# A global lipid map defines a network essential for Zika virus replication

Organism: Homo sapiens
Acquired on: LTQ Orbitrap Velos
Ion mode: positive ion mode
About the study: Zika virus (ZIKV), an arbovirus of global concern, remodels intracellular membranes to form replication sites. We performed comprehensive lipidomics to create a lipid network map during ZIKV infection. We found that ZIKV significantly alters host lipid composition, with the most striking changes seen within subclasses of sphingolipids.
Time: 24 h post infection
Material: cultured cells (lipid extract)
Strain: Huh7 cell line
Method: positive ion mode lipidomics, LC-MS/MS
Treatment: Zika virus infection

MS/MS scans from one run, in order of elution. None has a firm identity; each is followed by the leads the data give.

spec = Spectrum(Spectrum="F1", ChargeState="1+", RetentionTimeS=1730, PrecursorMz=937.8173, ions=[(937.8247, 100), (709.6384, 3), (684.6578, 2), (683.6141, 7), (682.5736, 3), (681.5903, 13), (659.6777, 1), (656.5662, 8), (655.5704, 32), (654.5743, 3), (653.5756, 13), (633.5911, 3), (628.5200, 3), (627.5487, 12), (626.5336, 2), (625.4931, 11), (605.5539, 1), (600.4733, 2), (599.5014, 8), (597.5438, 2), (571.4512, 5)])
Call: Best ion formula, uncertain: C61H109O6+. This ion alone may not settle the call.

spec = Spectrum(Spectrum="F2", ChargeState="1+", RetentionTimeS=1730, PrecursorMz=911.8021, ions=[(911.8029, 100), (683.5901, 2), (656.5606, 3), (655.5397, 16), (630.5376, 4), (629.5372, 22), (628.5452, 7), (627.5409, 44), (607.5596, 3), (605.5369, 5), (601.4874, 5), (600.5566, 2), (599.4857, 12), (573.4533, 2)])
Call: Best ion formula, uncertain: C57H108NaO6+. A better scan would help confirm this.

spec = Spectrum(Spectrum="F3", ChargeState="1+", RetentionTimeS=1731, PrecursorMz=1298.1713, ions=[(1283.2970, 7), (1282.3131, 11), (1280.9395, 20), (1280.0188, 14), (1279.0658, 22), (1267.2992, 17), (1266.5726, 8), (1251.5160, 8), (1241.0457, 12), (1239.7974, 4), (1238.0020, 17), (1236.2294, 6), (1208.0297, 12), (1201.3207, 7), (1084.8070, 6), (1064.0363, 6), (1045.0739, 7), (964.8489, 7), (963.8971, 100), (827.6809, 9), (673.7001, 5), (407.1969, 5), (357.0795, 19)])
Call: Composition C90H153O4+; not identified further. This ion alone may not settle the call.

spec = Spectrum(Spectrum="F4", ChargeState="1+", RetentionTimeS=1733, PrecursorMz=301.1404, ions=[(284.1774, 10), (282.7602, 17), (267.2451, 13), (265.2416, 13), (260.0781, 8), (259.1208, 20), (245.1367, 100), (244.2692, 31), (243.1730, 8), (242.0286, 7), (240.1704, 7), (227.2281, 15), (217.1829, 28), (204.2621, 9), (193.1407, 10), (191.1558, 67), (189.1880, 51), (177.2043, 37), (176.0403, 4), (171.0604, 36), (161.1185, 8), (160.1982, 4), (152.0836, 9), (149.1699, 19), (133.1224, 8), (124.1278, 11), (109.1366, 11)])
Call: Best ion formula, uncertain: C16H22NaO4+. A better scan would help confirm this.

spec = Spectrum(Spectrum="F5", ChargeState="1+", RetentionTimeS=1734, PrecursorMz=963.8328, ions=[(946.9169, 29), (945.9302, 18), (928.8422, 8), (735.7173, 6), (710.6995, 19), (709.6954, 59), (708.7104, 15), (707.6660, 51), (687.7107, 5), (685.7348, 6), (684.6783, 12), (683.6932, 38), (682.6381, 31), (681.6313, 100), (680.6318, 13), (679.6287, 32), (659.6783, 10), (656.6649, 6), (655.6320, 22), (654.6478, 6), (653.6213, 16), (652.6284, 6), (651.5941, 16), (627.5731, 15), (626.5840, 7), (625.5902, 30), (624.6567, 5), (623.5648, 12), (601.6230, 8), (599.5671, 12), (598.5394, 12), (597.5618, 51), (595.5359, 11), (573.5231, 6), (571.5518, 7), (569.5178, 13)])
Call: Composition C61H112NaO6+; not identified further. This ion alone may not settle the call.

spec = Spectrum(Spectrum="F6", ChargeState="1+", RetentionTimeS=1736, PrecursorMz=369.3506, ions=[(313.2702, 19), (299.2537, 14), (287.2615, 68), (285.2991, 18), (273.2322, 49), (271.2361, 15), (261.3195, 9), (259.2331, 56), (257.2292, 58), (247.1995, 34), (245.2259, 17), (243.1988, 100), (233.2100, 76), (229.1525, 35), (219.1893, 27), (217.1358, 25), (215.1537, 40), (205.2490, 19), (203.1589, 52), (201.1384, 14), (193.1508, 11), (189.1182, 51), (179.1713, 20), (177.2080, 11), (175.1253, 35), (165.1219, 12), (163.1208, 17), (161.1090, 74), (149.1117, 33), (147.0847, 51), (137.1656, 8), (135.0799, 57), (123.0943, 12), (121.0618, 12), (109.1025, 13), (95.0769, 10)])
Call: Best ion formula, uncertain: C27H45+. A better scan would help confirm this. Some main peaks are unassigned, so the spectrum may be mixed.

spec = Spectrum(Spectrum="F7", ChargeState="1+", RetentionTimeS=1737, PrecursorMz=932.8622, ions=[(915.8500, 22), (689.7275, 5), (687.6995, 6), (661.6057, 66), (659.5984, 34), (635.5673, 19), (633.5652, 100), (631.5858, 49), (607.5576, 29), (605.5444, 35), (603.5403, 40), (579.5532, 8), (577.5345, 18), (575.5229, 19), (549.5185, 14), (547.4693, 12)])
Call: Composition C59H114NO6+; not identified further.

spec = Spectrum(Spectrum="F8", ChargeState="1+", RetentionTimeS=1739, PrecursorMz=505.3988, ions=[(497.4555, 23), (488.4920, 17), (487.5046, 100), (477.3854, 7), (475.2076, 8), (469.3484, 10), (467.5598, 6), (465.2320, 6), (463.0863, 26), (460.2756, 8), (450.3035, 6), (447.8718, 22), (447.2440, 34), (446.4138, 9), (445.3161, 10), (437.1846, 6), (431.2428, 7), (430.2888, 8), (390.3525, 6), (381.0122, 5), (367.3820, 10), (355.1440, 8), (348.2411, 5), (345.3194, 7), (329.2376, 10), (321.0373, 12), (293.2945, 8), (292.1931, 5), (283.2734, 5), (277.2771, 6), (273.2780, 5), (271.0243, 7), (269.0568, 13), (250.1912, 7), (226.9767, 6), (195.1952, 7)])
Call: Best ion formula, uncertain: C30H53N2O4+. A better scan would help confirm this. Some main peaks are unassigned, so the spectrum may be mixed.

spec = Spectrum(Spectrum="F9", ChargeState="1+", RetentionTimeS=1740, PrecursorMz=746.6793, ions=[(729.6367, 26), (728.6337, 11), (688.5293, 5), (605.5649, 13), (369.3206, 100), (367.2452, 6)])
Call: Best ion formula, uncertain: C51H88NO2+. A better scan would help confirm this.

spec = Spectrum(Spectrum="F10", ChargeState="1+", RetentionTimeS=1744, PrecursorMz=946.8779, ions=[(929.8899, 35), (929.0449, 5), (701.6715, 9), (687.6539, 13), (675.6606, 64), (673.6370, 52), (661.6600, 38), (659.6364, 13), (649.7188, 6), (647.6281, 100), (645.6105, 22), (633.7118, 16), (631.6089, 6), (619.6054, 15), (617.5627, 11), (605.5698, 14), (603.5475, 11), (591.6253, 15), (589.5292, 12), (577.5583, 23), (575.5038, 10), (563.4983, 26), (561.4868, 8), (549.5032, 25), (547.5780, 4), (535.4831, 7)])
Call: Best ion formula, uncertain: C60H116NO6+.

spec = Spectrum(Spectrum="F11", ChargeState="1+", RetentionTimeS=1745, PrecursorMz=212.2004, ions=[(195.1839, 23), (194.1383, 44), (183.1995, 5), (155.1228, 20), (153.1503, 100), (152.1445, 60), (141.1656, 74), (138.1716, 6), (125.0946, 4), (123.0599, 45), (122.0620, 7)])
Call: Likely formula C13H25NO ([M+H]+, ion C13H26NO+). Some main peaks are unassigned, so the spectrum may be mixed.

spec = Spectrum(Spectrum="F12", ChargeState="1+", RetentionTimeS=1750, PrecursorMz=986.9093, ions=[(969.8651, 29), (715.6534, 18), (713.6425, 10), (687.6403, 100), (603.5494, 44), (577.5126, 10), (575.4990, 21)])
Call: Composition C63H120NO6+; not identified further.

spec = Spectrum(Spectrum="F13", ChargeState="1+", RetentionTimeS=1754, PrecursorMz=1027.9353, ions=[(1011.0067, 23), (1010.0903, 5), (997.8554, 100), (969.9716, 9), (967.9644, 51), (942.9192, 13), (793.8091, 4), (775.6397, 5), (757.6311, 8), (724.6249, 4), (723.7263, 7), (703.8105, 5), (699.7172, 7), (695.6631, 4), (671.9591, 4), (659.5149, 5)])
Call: Best ion formula, uncertain: C65H123N2O6+. This ion alone may not settle the call. Some main peaks are unassigned, so the spectrum may be mixed.

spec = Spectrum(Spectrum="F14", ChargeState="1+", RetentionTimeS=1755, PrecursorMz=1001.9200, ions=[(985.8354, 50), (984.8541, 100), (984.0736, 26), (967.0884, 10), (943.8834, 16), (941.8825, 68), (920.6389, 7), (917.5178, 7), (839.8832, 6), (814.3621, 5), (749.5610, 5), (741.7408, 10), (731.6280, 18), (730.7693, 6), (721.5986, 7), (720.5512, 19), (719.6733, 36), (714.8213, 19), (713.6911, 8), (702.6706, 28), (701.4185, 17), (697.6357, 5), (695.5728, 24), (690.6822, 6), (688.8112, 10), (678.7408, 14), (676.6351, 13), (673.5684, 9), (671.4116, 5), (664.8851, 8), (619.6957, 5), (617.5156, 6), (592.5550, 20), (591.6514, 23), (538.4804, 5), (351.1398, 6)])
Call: Best ion formula, uncertain: C63H121N2O6+. This ion alone may not settle the call.

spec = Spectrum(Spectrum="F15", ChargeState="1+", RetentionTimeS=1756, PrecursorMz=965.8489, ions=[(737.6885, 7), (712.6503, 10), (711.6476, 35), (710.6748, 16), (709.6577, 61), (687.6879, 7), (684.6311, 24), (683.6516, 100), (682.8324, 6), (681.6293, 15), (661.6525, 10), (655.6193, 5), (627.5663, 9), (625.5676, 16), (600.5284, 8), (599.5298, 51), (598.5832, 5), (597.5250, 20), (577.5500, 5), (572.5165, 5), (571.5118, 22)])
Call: Best ion formula, uncertain: C63H113O6+. This ion alone may not settle the call.

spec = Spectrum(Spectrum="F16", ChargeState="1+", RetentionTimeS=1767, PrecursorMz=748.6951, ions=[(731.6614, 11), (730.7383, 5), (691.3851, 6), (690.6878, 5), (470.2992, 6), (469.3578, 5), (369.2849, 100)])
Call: Best ion formula, uncertain: C51H90NO2+. Some main peaks are unassigned, so the spectrum may be mixed.
